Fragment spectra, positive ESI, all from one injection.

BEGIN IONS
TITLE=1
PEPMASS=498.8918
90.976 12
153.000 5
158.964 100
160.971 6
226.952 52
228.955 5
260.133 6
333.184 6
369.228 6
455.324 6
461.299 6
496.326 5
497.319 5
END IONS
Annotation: Reads as inorganic or metal-containing ion. (p = 0.80). Elutes at 2584 s.

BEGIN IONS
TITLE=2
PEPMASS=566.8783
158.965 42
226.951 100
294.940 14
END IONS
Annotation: Reads as inorganic or metal-containing ion. (p = 0.80). Elutes at 2574 s.

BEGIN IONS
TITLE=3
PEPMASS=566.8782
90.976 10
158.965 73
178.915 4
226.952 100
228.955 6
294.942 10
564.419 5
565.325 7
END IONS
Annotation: Reads as inorganic or metal-containing ion. (p = 0.80). Elutes at 2576 s.

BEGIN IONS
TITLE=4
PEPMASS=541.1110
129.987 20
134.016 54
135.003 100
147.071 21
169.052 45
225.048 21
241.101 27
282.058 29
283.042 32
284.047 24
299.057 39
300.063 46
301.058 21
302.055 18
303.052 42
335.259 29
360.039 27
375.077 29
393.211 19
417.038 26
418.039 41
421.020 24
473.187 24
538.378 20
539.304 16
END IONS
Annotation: Formula: undetermined. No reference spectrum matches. Elutes at 2584 s.

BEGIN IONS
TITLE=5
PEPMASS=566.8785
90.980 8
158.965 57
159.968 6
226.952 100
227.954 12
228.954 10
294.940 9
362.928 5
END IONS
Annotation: Reads as inorganic or metal-containing ion. (p = 0.80). Elutes at 2572 s.

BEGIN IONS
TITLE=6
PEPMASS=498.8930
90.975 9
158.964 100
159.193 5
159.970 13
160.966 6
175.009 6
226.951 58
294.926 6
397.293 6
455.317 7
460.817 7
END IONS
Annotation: Reads as inorganic or metal-containing ion. (p = 0.80). Elutes at 2581 s.

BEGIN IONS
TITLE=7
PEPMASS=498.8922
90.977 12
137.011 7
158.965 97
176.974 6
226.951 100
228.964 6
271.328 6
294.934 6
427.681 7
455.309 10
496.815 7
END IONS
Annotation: Reads as inorganic or metal-containing ion. (p = 0.80). Elutes at 2579 s.

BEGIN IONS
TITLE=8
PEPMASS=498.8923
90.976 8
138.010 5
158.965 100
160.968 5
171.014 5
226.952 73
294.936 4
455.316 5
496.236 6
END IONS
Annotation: Reads as inorganic or metal-containing ion. (p = 0.80). Elutes at 2578 s.

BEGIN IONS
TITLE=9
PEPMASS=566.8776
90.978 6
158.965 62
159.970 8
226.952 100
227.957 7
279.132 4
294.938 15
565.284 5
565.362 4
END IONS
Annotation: Reads as inorganic or metal-containing ion. (p = 0.80). Elutes at 2584 s.

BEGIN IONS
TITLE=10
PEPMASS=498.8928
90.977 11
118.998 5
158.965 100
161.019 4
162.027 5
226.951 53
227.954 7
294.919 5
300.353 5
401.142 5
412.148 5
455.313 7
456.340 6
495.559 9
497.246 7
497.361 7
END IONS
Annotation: Reads as inorganic or metal-containing ion. (p = 0.80). Elutes at 2575 s.

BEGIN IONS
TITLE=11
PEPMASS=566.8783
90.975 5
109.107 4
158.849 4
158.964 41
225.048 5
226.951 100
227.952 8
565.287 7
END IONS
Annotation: Reads as inorganic or metal-containing ion. (p = 0.80). Elutes at 2575 s.

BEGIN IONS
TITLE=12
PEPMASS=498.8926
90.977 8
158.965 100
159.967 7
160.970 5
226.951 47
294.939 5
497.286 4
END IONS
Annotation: Reads as inorganic or metal-containing ion. (p = 0.80). Elutes at 2576 s.

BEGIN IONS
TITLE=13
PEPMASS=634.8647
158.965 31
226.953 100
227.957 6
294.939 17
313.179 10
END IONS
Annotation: Reads as inorganic or metal-containing ion. (p = 0.80). Elutes at 2571 s.

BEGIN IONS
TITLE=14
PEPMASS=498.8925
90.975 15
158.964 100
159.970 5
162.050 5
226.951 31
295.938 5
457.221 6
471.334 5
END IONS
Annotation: Reads as inorganic or metal-containing ion. (p = 0.80). Elutes at 2573 s.

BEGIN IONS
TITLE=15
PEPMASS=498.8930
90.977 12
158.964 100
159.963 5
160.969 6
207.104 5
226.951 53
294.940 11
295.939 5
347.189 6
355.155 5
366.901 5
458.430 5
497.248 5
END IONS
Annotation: Reads as inorganic or metal-containing ion. (p = 0.80). Elutes at 2572 s.

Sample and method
Organism: Pseudomonas aeruginosa
Acquired on: maXis
Study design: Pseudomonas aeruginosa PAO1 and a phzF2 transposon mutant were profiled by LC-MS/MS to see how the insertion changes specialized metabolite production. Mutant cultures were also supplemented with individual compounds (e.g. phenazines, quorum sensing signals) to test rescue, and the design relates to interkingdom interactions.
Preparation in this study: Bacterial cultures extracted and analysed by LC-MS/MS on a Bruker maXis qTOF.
Run details: genotype: wild type; treatment: phenazine-1-carboxamide; strain: PAO1
Dataset: Paeruginosa PAO1 - PhzF2 metabolomics
